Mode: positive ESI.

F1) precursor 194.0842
71.074	10
72.081	95	C4H10N+ loss of C3H6O3S
123.011	35	C3H7O3S+ loss of C4H9N
135.044	6
141.021	4
147.081	11
148.112	8
164.037	8
194.084	100	precursor
ID: Best ion formula, uncertain: C7H16NO3S+. RT 10.2 min. Collision energy 35.

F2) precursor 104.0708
57.059	9
58.066	100	C3H8N+ loss of CH2O2
60.081	14	C3H10N+ loss of CO2
62.930	17
86.061	37	C4H8NO+ loss of H2O
104.071	56	precursor
ID: C4H10NO2+; most likely C4H9NO2 as [M+H]+. No structure assigned. RT 10.2 min. Collision energy 35.
Chance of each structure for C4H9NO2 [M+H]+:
- 2-(hydroxyamino)butanal, CCC(C=O)NO: 6%
- 2-(hydroxymethylamino)propanal, CC(C=O)NCO: 4%
- N-Methyl-alanine, CNC(C)C(=O)O: 3%
- something else: 87%

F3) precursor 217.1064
111.044	69	C6H7O2+ loss of C4H10O3
115.056	16
129.055	38	C6H9O3+ loss of C4H8O2
155.070	100	C8H11O3+ loss of C2H6O2
173.081	69	C8H13O4+ loss of C2H4O
217.107	46	precursor
ID: Tentatively Lactone G (AA-DEG), O=C1CCCCC(=O)OCCOCCO1 (C10H16O5, [M+H]+). This scan alone may not settle the call. RT 10.3 min. Collision energy 35.
Chance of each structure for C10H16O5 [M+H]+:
- Lactone G (AA-DEG), O=C1CCCCC(=O)OCCOCCO1: 58%
- something else: 42%

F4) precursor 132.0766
86.061	9
86.097	17
87.056	9	C3H7N2O+ loss of CH3NO
90.055	100	C3H8NO2+ loss of CH2N2
91.055	9
132.077	71	precursor
ID: [M+H]+ of C4H9N3O2, probably Creatine, CN(CC(=O)O)C(=N)N. Class: Carboxylic acids and derivatives. RT 10.3 min. Collision energy 35.
Chance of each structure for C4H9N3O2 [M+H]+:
- Creatine, CN(CC(=O)O)C(=N)N: 89%
- something else: 11%

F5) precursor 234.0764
112.073	18	C4H11NNaO+ loss of C3H6O3S
144.993	100	C3H6NaO3S+ loss of C4H11NO
186.019	17
234.076	36	precursor
ID: Tentatively C[N+](C)(CCO)CCCS(=O)(=O)[O-] (C7H17NO4S, [M+Na]+). Class: Organic sulfonic acids and derivatives. RT 10.4 min. Collision energy 35.
Chance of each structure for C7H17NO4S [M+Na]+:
- C[N+](C)(CCO)CCCS(=O)(=O)[O-]: 53%
- something else: 47%

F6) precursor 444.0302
97.029	7	C5H5O2+
152.057	100	C5H6N5O+ protonated guanine
ID: [M+H]+ of C10H15N5O11P2, probably Guanosine diphosphate, Nc1nc(=O)c2ncn(C3OC(COP(=O)(O)OP(=O)(O)O)C(O)C3O)c2[nH]1. Class: Purine nucleotides. RT 10.4 min. Collision energy 35.
Chance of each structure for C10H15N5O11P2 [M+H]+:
- Guanosine diphosphate, Nc1nc(=O)c2ncn(C3OC(COP(=O)(O)OP(=O)(O)O)C(O)C3O)c2[nH]1: 74%
- something else: 26%

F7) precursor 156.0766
93.045	6	C5H5N2+ loss of CH5NO2
95.061	24	C5H7N2+ loss of CH3NO2
110.072	100	C5H8N3+ loss of CH2O2
113.906	5
156.077	29	precursor
ID: C6H10N3O2+; most likely C6H9N3O2 as [M+H]+. No structure assigned. RT 10.5 min. Collision energy 35.
Chance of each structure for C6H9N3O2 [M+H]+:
- histidine, NC(Cc1c[nH]cn1)C(=O)O: 38%
- 3-Imidazolyl-alanine, NC(Cc1ncc[nH]1)C(=O)O: 5%
- something else: 57%

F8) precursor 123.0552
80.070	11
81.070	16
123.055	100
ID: Composition C6H7N2O+; not identified further. This scan alone may not settle the call. The spectrum may be mixed. RT 10.5 min. Collision energy 35.

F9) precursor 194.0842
71.074	5
72.081	89	C4H10N+ loss of C3H6O3S
123.011	35	C3H7O3S+ loss of C4H9N
135.044	5
141.022	4
147.080	13
148.112	6
164.037	7	C5H10NO3S+ loss of C2H6
194.084	100	precursor
ID: Best ion formula, uncertain: C7H16NO3S+. RT 10.6 min. Collision energy 35.

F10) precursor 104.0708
57.034	11	C3H5O+ loss of CH5NO
58.066	100	C3H8N+ loss of CH2O2
68.090	13
78.097	10
86.061	47	C4H8NO+ loss of H2O
92.055	12
104.071	66	precursor
ID: [M+H]+ of C4H9NO2; a weak lead is 3-aminoisobutanoic acid, CC(CN)C(=O)O or something close to it. RT 10.7 min. Collision energy 35.
Chance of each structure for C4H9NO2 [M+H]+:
- 3-aminoisobutanoic acid, CC(CN)C(=O)O: 35%
- something else: 65%

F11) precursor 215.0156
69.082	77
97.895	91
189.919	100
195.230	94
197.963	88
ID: Likely inorganic or metal-containing ion. RT 10.7 min. Collision energy 35.

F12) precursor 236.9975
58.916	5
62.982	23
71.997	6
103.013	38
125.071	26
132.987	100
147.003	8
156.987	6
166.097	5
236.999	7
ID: Likely inorganic or metal-containing ion. RT 10.7 min. Collision energy 35.

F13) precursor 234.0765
112.074	22	C4H11NNaO+ loss of C3H6O3S
144.993	100	C3H6NaO3S+ loss of C4H11NO
163.004	3
186.019	20
234.076	35	precursor
ID: Tentatively C[N+](C)(CCO)CCCS(=O)(=O)[O-] (C7H17NO4S, [M+Na]+). Class: Organic sulfonic acids and derivatives. RT 10.8 min. Collision energy 35.
Chance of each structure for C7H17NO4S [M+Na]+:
- C[N+](C)(CCO)CCCS(=O)(=O)[O-]: 53%
- something else: 47%

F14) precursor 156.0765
95.061	20	C5H7N2+ loss of CH3NO2
97.124	6
110.072	100	C5H8N3+ loss of CH2O2
156.077	16	precursor
ID: C6H10N3O2+; most likely C6H9N3O2 as [M+H]+. No structure assigned. RT 10.9 min. Collision energy 35.
Chance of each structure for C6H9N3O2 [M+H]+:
- histidine, NC(Cc1c[nH]cn1)C(=O)O: 32%
- 3-Imidazolyl-alanine, NC(Cc1ncc[nH]1)C(=O)O: 8%
- Cc1ncc(N)n1CC(=O)O (in silico): 3%
- something else: 57%

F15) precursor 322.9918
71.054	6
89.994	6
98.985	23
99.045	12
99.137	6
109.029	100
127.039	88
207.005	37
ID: Fragments with one fitting formula: 109.029 C6H5O2+, 99.045 C5H7O2+. Formula candidates: C11H9NaO8P+ 0.28. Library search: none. RT 10.9 min. Collision energy 35.

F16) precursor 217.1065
74.945	13
75.032	13
89.060	17	C4H9O2+ loss of C6H8O3
91.108	16
101.060	18	C5H9O2+ loss of C5H8O3
111.044	64	C6H7O2+ loss of C4H10O3
129.054	26	C6H9O3+ loss of C4H8O2
155.070	88	C8H11O3+ loss of C2H6O2
173.080	100	C8H13O4+ loss of C2H4O
217.107	45	precursor
ID: [M+H]+ of C10H16O5; a weak lead is Lactone G (AA-DEG), O=C1CCCCC(=O)OCCOCCO1 or something close to it. RT 10.9 min. Collision energy 35.
Chance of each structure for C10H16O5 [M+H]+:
- Lactone G (AA-DEG), O=C1CCCCC(=O)OCCOCCO1: 30%
- something else: 70%

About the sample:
Source: Mus musculus
Acquired on: Thermo Q Exactive Orbitrap
Method: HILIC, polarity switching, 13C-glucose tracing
Genotype: wild type
Material: placenta
Run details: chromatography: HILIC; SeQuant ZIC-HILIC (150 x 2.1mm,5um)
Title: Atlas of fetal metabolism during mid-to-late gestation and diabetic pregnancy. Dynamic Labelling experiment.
